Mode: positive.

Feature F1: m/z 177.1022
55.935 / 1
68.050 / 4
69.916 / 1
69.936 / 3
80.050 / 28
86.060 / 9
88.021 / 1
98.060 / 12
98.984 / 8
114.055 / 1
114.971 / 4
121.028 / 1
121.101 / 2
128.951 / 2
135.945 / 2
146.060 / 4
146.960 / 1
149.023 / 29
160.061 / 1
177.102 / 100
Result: [M+H]+ of C10H12N2O, probably cotinine, CN1C(=O)CCC1c1cccnc1. Likely class: Pyridines and derivatives.
Assigned peaks: 68.050: C4H6N+ (C6H7NO lost) | 80.050: C5H6N+ (*c1cccnc1) | 86.060: C4H8NO+ (C6H5N lost) | 98.060: C5H8NO+ (*C1CCC(=O)N1C) | 121.101: C9H13+ (CN2O lost) | 146.060: C9H8NO+ (CH5N lost) | 177.102: C10H13N2O+ precursor
Chance of each structure for C10H12N2O [M+H]+: cotinine, CN1C(=O)CCC1c1cccnc1 77% | none of these 23%

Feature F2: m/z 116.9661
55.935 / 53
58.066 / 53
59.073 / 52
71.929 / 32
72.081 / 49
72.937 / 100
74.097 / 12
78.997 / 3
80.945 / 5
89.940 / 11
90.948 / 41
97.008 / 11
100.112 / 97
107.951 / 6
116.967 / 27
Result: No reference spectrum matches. No confident formula.

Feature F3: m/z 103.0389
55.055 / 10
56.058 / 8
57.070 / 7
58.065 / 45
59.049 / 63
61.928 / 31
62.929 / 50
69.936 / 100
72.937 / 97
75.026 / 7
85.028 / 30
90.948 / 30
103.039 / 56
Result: C4H7O3+; most likely C4H6O3 as [M+H]+. No structure assigned. Some main peaks are unassigned, so the spectrum may be mixed.
